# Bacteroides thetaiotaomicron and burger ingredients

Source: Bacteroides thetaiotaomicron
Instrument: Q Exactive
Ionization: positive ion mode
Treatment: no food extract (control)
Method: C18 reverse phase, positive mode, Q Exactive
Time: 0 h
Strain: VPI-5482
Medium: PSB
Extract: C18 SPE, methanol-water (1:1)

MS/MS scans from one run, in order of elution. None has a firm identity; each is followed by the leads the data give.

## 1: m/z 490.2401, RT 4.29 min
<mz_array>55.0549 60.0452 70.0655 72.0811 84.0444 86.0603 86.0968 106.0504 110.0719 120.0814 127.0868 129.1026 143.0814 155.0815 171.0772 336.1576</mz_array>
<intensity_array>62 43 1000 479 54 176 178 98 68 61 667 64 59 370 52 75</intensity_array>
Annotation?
Ranked ion formulas (unconfirmed): C21H36N3O10+ 0.53. If right, neutral C21H35N3O10, [M+H]+. If C21H36N3O10+: assigned ions: 171.0772 C7H11N2O3+, 155.0815 C7H11N2O2+, 143.0814 C6H11N2O2+, 129.1026 C6H13N2O+, 127.0868 C6H11N2O+, 120.0814 C8H10N+, 110.0719 C5H8N3+, 106.0504 C3H8NO3+, 86.0968 C5H12N+, 86.0603 C4H8NO+, 84.0444 C4H6NO+, 72.0811 C4H10N+, 70.0655 C4H8N+, 60.0452 C2H6NO+, 55.0549 C4H7+. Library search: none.

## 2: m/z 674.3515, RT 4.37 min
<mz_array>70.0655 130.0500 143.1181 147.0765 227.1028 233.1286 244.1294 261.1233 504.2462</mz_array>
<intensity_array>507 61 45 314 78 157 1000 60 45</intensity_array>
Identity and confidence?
[M+H]+ of C32H47N7O9; a weak lead is CC(N)C(=O)NC(C(=O)N1CCCC1C(=O)NC(Cc1ccc(O)cc1)C(=O)N1CCCC1C(=O)NC(CCC(N)=O)C(=O)O)C(C)C or something close to it. Likely class: Carboxylic acids and derivatives.
Possible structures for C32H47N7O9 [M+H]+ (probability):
- CC(N)C(=O)NC(C(=O)N1CCCC1C(=O)NC(Cc1ccc(O)cc1)C(=O)N1CCCC1C(=O)NC(CCC(N)=O)C(=O)O)C(C)C, p=0.37
- something else, p=0.63
Peak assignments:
- 70.0655: C4H8N+
- 130.0500: C5H8NO3+
- 143.1181: C7H15N2O+
- 147.0765: C5H11N2O3+
- 227.1028: C10H15N2O4+
- 233.1286: C13H17N2O2+
- 244.1294: C10H18N3O4+
- 261.1233: C14H17N2O3+
- 504.2462: C24H34N5O7+ (C8H14N2O2 lost)

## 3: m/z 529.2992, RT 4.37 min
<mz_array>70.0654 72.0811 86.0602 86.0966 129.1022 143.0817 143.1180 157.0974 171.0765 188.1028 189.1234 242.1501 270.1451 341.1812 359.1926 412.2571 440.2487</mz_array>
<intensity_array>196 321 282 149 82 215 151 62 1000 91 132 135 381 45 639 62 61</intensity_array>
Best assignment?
Likely formula C23H40N6O8 ([M+H]+, ion C23H41N6O8+). Likely class: Carboxylic acids and derivatives.
Peak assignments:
- 70.0654: C4H8N+
- 72.0811: C4H10N+
- 86.0602: C4H8NO+
- 86.0966: C5H12N+
- 129.1022: C6H13N2O+
- 143.0817: C6H11N2O2+
- 143.1180: C7H15N2O+
- 157.0974: C7H13N2O2+
- 171.0765: C7H11N2O3+
- 188.1028: C7H14N3O3+
- 189.1234: C8H17N2O3+
- 242.1501: C11H20N3O3+
- 270.1451: C12H20N3O4+
- 341.1812: C15H25N4O5+ (C8H16N2O3 lost)
- 359.1926: C15H27N4O6+ (C8H14N2O2 lost)

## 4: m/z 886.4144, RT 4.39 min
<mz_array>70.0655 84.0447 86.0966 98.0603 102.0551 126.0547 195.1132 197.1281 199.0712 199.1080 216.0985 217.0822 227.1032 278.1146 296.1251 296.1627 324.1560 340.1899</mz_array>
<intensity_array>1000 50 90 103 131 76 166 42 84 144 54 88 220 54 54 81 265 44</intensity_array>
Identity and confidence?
By mass alone: 126.0547 C6H8NO2+, 102.0551 C4H8NO2+, 98.0603 C5H8NO+, 86.0966 C5H12N+, 84.0447 C4H6NO+, 70.0655 C4H8N+. Commonly read as 70.0655 (proline immonium), though other structures fit. No formula scored well. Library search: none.

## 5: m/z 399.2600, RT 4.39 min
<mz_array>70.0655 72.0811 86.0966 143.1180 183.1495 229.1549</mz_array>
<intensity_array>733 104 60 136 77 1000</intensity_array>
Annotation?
[M+H]+ of C19H34N4O5; a weak lead is CCC(C)C(NC(=O)C1CCCN1C(=O)C(NC(=O)C(C)N)C(C)C)C(=O)O or something close to it.
Possible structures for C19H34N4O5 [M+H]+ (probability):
- CCC(C)C(NC(=O)C1CCCN1C(=O)C(NC(=O)C(C)N)C(C)C)C(=O)O, p=0.36
- CC(C)CC(NC(=O)C1CCCN1C(=O)C(NC(=O)C(C)N)C(C)C)C(=O)O (in silico), p=0.03
- something else, p=0.61
Peak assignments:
- 70.0655: C4H8N+
- 72.0811: C4H10N+
- 86.0966: C5H12N+
- 143.1180: C7H15N2O+
- 183.1495: C10H19N2O+
- 229.1549: C11H21N2O3+ (C8H14N2O2 lost)

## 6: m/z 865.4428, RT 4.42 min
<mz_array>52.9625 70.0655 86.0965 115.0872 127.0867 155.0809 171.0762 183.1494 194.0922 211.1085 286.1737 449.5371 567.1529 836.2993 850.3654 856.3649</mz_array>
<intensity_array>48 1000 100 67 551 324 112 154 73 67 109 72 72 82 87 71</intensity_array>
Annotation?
By mass alone: 171.0762 C7H11N2O3+, 127.0867 C6H11N2O+, 115.0872 C5H11N2O+, 86.0965 C5H12N+, 70.0655 C4H8N+. Commonly read as 70.0655 (proline immonium), though other structures fit. No formula scored well. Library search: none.

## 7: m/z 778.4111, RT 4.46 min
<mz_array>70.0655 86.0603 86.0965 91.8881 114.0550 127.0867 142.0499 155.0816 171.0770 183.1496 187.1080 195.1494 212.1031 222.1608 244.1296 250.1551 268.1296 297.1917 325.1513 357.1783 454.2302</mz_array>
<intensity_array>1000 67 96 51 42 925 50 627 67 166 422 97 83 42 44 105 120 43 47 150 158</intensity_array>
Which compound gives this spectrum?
Likely formula C35H55N9O11 ([M+H]+, ion C35H56N9O11+). Likely class: Polypeptides.
Possible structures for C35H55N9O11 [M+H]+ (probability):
- CC(C)CC(NC(=O)C1CCCN1C(=O)CN)C(=O)NCC(=O)N1CCCC1C(=O)N1CC(O)CC1C(=O)NCC(=O)N1CCCC1C(=O)NC(C)C(=O)O (in silico), p=0.11
- something else, p=0.89
Peak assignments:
- 70.0655: C4H8N+
- 86.0603: C4H8NO+
- 86.0965: C5H12N+
- 114.0550: C5H8NO2+
- 127.0867: C6H11N2O+
- 142.0499: C6H8NO3+
- 155.0816: C7H11N2O2+
- 171.0770: C7H11N2O3+
- 183.1496: C10H19N2O+
- 187.1080: C8H15N2O3+
- 195.1494: C11H19N2O+
- 212.1031: C9H14N3O3+
- 222.1608: C12H20N3O+
- 244.1296: C10H18N3O4+
- 250.1551: C13H20N3O2+
- 268.1296: C12H18N3O4+

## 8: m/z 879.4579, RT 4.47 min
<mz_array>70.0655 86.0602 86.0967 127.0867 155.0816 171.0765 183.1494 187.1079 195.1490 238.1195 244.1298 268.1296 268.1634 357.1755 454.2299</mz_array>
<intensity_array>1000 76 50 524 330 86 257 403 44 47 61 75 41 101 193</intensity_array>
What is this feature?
Tentative composition C39H63N10O13+.
Peak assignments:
- 70.0655: C4H8N+
- 86.0602: C4H8NO+
- 86.0967: C5H12N+
- 127.0867: C6H11N2O+
- 155.0816: C7H11N2O2+
- 171.0765: C7H11N2O3+
- 183.1494: C10H19N2O+
- 187.1079: C8H15N2O3+
- 195.1490: C11H19N2O+
- 238.1195: C11H16N3O3+
- 268.1296: C12H18N3O4+
- 268.1634: C9H18N9O+

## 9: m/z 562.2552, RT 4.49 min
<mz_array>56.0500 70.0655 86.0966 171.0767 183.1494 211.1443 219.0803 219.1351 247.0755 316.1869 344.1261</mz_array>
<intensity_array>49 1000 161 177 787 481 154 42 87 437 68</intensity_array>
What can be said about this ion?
Likely formula C23H39N5O9S ([M+H]+, ion C23H40N5O9S+). Likely class: Polypeptides.
Possible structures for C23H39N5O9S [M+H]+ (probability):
- CSCCC(NC(=O)C(N)CC(=O)O)C(=O)N1CCCC1C(=O)NC(CC(C)C)C(=O)NC(CO)C(=O)O (in silico), p=0.11
- something else, p=0.89
Peak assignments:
- 56.0500: C3H6N+
- 70.0655: C4H8N+
- 86.0966: C5H12N+
- 171.0767: C7H11N2O3+
- 183.1494: C10H19N2O+
- 211.1443: C11H19N2O2+
- 316.1869: C14H26N3O5+

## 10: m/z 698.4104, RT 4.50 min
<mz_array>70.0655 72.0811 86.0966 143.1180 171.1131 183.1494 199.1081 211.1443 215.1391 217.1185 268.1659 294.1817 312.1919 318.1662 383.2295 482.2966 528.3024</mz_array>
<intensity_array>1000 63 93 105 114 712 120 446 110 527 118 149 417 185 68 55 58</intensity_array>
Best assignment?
Likely formula C32H55N7O10 ([M+H]+, ion C32H56N7O10+).
Peak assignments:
- 70.0655: C4H8N+
- 72.0811: C4H10N+
- 86.0966: C5H12N+
- 143.1180: C7H15N2O+
- 171.1131: C8H15N2O2+
- 183.1494: C10H19N2O+
- 199.1081: C9H15N2O3+
- 211.1443: C11H19N2O2+
- 215.1391: C10H19N2O3+
- 217.1185: C9H17N2O4+
- 268.1659: C13H22N3O3+
- 294.1817: C15H24N3O3+
- 312.1919: C15H26N3O4+
- 318.1662: C13H24N3O6+
- 383.2295: C18H31N4O5+
- 528.3024: C24H42N5O8+ (C8H14N2O2 lost)

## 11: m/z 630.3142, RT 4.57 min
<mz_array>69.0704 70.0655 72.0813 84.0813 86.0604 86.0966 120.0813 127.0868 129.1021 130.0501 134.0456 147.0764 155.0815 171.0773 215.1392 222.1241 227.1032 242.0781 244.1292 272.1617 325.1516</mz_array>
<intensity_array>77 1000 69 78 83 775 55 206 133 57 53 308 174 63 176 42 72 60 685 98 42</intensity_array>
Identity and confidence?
By mass alone: 155.0815 C7H11N2O2+, 147.0764 C5H11N2O3+, 130.0501 C5H8NO3+, 129.1021 C6H13N2O+, 127.0868 C6H11N2O+, 120.0813 C8H10N+, 86.0966 C5H12N+, 86.0604 C4H8NO+, 84.0813 C5H10N+, 72.0813 C4H10N+, 70.0655 C4H8N+, 69.0704 C5H9+. Commonly read as 86.0966 (leucine or isoleucine immonium), 70.0655 (proline immonium), though other structures fit. Ranked ion formulas (unconfirmed): C31H44N5O9+ 0.09. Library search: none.

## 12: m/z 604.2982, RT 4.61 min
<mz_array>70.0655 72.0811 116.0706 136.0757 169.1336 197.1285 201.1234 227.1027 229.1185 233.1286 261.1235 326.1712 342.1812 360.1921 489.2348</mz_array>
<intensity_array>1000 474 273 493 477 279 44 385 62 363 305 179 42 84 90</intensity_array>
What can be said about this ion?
[M+H]+ of C29H41N5O9; a weak lead is beta-casochemotide-1, CC(C)C(NC(=O)C1CCCN1C(=O)C(N)Cc1ccc(O)cc1)C(=O)NC(CCC(=O)O)C(=O)N1CCCC1C(=O)O or something close to it. Likely class: Polypeptides.
Possible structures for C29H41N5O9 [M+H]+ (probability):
- beta-casochemotide-1, CC(C)C(NC(=O)C1CCCN1C(=O)C(N)Cc1ccc(O)cc1)C(=O)NC(CCC(=O)O)C(=O)N1CCCC1C(=O)O, p=0.50
- something else, p=0.50
Peak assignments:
- 70.0655: C4H8N+
- 72.0811: C4H10N+
- 116.0706: C5H10NO2+
- 136.0757: C8H10NO+
- 169.1336: C9H17N2O+
- 197.1285: C10H17N2O2+
- 201.1234: C9H17N2O3+
- 227.1027: C10H15N2O4+
- 229.1185: C10H17N2O4+
- 233.1286: C13H17N2O2+
- 261.1235: C14H17N2O3+
- 326.1712: C15H24N3O5+
- 342.1812: C19H24N3O3+
- 360.1921: C19H26N3O4+
- 489.2348: C24H33N4O7+ (C5H9NO2 lost)

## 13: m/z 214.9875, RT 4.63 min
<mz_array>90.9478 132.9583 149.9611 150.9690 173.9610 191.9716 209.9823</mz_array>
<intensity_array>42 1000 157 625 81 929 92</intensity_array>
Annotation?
Reads as inorganic or metal-containing ion.

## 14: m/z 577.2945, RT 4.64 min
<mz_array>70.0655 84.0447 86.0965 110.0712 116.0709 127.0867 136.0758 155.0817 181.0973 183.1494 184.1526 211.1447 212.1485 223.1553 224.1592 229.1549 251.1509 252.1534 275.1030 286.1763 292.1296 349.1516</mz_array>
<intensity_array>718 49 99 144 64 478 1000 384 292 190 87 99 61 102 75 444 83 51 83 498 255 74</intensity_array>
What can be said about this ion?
By mass alone: 155.0817 C7H11N2O2+, 136.0758 C8H10NO+, 127.0867 C6H11N2O+, 116.0709 C5H10NO2+, 110.0712 C5H8N3+, 86.0965 C5H12N+, 70.0655 C4H8N+. Commonly read as 136.0758 (tyrosine immonium), 70.0655 (proline immonium), though other structures fit. Ranked ion formulas (unconfirmed): C22H41N8O10+ 0.19. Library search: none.

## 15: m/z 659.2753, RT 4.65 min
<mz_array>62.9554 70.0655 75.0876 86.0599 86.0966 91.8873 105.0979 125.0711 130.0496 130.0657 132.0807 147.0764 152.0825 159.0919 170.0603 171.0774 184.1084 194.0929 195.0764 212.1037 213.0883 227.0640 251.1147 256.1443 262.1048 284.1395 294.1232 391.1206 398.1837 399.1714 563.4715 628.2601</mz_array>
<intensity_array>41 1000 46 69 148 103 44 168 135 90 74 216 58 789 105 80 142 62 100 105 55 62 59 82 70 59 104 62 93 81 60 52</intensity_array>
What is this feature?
By mass alone: 159.0919 C10H11N2+, 152.0825 C7H10N3O+, 147.0764 C5H11N2O3+, 132.0807 C9H10N+, 130.0657 C9H8N+, 130.0496 C5H8NO3+, 125.0711 C6H9N2O+, 86.0966 C5H12N+, 86.0599 C4H8NO+, 70.0655 C4H8N+. Commonly read as 159.0919 (tryptophan immonium), 70.0655 (proline immonium), though other structures fit. No formula scored well. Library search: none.

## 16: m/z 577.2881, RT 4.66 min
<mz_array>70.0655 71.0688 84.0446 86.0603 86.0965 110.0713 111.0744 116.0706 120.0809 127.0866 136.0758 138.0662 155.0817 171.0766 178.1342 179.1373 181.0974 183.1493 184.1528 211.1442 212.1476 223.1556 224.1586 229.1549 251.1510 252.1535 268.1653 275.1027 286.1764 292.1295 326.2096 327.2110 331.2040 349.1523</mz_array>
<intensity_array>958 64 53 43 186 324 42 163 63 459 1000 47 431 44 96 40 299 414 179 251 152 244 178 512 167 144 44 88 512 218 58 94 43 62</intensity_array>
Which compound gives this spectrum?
By mass alone: 155.0817 C7H11N2O2+, 136.0758 C8H10NO+, 127.0866 C6H11N2O+, 120.0809 C8H10N+, 116.0706 C5H10NO2+, 110.0713 C5H8N3+, 86.0965 C5H12N+, 84.0446 C4H6NO+, 70.0655 C4H8N+. Commonly read as 136.0758 (tyrosine immonium), 110.0713 (histidine immonium), 86.0965 (leucine or isoleucine immonium), though other structures fit. No formula scored well. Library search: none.
